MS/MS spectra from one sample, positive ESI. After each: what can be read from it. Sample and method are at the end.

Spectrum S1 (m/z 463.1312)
359.0279,133 = C17H9F2N2O3S+ (loss of C6H13F) | 357.0456,187 = C19H10F3NOS+• | 355.0735,867 | 301.0610,339 | 300.0603,187 | 299.0653,507 |
297.0819,350 | 266.9950,119 | 252.0337,144 | 250.9911,119 | 227.0302,187 | 226.0480,117 |
225.0445,631 | 224.0627,271 | 223.0640,1000 | 210.0034,135 | 209.0130,247 | 207.0303,241 |
190.9991,274 | 167.0507,152 | 118.0868,114 = C5H12NO2+ | 112.1253,127
ID: Ion formula probably C23H22F3N2O3S+. (p = 0.54). Retention 395 s.

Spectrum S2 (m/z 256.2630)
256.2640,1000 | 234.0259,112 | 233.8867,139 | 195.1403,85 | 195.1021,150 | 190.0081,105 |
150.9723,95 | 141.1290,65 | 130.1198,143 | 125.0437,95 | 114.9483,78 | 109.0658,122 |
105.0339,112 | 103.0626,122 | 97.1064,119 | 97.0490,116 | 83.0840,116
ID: Ion formula probably C16H34NO+. This scan alone may not settle the call. Retention 396 s.

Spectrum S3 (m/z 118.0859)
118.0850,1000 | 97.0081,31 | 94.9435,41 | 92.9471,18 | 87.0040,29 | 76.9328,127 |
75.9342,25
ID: Composition C5H12NO2+; not identified further. This scan alone may not settle the call. Retention 400 s.

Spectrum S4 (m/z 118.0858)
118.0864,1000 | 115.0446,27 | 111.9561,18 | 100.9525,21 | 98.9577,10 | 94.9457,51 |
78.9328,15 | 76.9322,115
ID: Composition C5H12NO2+; not identified further. This scan alone may not settle the call. Retention 401 s.

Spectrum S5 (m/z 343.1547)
341.2021,81 | 341.1541,98 | 277.8565,88 | 265.0145,107 | 264.9786,127 | 258.9005,111 |
251.0555,104 | 238.1104,94 | 234.0780,81 | 225.0727,140 | 212.0973,107 | 210.0914,143 |
194.1407,81 | 181.1462,117 | 172.9294,111 | 165.1633,98 | 165.0818,88 | 163.0768,1000 = C10H11O2+ (loss of C10H12O3) |
106.9324,117 | 106.0367,179 | 105.0327,932 = C7H5O+ | 77.0381,137 = C6H5+
ID: [M+H]+ of C20H22O5; probably Di(propylene glycol) dibenzoate, CC(COCC(C)OC(=O)c1ccccc1)OC(=O)c1ccccc1 or a near isomer. (p = 0.74). Retention 403 s.
Structure candidates for C20H22O5 [M+H]+, most likely first: Di(propylene glycol) dibenzoate, CC(COCC(C)OC(=O)c1ccccc1)OC(=O)c1ccccc1, p=43% | 2-(2-benzoyloxypropoxy)propyl benzoate, CC(COC(=O)c1ccccc1)OCC(C)OC(=O)c1ccccc1, p=10% | 3-(2-benzoyloxypropoxy)propyl benzoate, CC(COCCCOC(=O)c1ccccc1)OC(=O)c1ccccc1, p=10% | 3-(3-benzoyloxypropoxy)propyl benzoate, O=C(OCCCOCCCOC(=O)c1ccccc1)c1ccccc1, p=9% | not listed, p=28%

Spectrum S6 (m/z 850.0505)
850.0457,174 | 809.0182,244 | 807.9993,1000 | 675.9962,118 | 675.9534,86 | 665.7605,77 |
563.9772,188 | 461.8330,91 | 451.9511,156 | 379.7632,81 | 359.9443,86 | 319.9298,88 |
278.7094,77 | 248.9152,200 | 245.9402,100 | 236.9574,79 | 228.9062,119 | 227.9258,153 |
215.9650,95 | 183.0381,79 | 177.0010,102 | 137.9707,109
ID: Mass differences fit C3H6 to 807.9993. Retention 416 s.

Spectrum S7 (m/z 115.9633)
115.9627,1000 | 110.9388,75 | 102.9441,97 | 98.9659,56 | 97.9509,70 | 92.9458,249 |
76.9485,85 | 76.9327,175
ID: Reads as inorganic or metal-containing ion. (p = 0.80). Retention 434 s.

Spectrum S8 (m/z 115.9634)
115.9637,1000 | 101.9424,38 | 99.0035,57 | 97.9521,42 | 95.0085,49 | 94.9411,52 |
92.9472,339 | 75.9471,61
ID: Reads as inorganic or metal-containing ion. This scan alone may not settle the call. (p = 0.77). Retention 435 s.

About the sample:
MS platform: maXis
Run type: blank
Title: CMI - UVA Fecal Metabolomics 10.11.2018
